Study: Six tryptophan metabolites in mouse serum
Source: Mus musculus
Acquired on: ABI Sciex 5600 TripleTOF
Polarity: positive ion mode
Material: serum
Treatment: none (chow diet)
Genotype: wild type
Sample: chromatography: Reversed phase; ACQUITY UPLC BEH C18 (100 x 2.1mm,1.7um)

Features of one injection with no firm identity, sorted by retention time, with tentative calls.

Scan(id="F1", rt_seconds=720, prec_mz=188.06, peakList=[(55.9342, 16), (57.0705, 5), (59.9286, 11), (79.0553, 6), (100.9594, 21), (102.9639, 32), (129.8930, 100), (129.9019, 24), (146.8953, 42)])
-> Likely inorganic or metal-containing ion. Confidence 0.80.

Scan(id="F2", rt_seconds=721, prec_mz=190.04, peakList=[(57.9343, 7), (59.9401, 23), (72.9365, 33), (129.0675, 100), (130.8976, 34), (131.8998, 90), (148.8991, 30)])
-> Likely inorganic or metal-containing ion. This scan alone may not settle the call. Confidence 0.78.

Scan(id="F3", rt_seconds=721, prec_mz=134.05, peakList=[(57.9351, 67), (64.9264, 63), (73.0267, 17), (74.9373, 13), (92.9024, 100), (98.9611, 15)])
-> Likely inorganic or metal-containing ion. Confidence 0.80.

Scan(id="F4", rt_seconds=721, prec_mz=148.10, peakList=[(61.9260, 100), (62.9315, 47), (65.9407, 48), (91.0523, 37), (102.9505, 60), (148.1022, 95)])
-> Likely inorganic or metal-containing ion. This scan alone may not settle the call. Confidence 0.78.

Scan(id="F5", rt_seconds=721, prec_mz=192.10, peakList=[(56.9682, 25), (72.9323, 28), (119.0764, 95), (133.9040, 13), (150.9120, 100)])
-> Likely inorganic or metal-containing ion. This scan alone may not settle the call. Confidence 0.78.

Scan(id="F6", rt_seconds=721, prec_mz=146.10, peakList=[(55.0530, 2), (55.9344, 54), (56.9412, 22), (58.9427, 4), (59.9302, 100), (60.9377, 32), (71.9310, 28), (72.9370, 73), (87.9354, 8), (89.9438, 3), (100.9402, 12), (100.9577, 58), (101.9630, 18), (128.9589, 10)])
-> Likely inorganic or metal-containing ion. Confidence 0.80.

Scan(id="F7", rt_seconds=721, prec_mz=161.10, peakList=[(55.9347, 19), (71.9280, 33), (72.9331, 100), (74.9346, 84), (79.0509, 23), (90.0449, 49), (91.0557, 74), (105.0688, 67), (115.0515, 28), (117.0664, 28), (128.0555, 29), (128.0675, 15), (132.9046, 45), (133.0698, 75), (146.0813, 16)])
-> Likely inorganic or metal-containing ion. This scan alone may not settle the call. Confidence 0.78.

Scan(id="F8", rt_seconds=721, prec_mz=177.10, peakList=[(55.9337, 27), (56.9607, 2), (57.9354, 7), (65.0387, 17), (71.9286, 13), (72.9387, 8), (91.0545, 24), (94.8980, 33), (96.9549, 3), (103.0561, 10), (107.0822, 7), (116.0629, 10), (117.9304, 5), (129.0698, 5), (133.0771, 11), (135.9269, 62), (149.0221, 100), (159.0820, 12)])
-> Likely inorganic or metal-containing ion. This scan alone may not settle the call. Confidence 0.78.

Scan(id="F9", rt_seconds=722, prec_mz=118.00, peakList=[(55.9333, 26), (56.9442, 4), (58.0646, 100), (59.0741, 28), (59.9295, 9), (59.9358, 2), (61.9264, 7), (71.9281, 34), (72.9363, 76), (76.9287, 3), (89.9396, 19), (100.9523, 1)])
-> Likely inorganic or metal-containing ion. Confidence 0.80.

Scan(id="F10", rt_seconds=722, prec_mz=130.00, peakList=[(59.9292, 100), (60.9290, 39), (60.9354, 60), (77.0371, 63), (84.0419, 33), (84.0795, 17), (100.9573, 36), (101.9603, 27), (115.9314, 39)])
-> Likely inorganic or metal-containing ion. Confidence 0.80.

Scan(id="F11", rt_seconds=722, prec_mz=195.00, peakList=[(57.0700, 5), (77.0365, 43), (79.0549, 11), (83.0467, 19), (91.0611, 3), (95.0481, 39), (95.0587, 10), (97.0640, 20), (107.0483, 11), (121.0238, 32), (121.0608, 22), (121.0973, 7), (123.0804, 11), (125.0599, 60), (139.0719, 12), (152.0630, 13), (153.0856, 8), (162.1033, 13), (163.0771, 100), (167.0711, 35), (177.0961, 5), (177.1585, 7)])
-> Unassigned.

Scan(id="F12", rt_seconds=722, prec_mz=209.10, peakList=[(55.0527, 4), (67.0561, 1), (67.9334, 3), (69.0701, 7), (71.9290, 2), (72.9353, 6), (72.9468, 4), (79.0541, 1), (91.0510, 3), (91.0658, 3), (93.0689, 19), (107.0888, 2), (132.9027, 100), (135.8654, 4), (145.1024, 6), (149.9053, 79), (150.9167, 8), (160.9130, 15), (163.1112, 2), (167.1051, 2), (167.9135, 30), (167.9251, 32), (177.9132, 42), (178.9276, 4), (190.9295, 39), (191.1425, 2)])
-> Likely inorganic or metal-containing ion. Confidence 0.80.

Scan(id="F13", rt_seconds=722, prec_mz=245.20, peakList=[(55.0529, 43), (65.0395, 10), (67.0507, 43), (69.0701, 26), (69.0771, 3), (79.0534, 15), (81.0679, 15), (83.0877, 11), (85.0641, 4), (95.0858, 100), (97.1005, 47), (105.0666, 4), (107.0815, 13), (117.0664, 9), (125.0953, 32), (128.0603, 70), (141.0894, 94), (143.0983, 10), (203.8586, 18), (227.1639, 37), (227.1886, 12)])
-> Likely inorganic or metal-containing ion. This scan alone may not settle the call. Confidence 0.78.

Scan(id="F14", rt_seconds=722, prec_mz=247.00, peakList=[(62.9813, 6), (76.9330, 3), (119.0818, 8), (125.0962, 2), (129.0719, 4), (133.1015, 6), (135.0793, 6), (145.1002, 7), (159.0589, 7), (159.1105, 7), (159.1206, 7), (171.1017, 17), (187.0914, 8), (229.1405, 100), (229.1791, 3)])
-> Unassigned.

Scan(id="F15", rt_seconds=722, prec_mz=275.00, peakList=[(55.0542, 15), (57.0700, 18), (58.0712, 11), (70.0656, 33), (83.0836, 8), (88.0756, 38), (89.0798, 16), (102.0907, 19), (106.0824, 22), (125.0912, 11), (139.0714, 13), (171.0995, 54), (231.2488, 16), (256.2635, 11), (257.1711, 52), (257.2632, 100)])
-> By mass alone: 57.0700 C4H9+, 55.0542 C4H7+.

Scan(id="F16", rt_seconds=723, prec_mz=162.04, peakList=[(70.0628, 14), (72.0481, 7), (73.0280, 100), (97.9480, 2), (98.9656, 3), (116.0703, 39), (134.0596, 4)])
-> By mass alone: 73.0280 C3H5O2+.

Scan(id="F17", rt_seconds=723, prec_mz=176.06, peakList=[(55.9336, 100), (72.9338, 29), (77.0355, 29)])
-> Likely inorganic or metal-containing ion. This scan alone may not settle the call. Confidence 0.78.

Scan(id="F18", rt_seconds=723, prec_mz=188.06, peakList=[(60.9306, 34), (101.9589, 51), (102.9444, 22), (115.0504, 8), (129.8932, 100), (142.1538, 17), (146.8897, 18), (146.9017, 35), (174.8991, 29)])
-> Likely inorganic or metal-containing ion. Confidence 0.80.

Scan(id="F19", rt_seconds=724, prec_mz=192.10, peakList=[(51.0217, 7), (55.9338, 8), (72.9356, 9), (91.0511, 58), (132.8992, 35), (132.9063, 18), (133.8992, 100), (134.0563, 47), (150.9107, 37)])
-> Likely inorganic or metal-containing ion. This scan alone may not settle the call. Confidence 0.78.
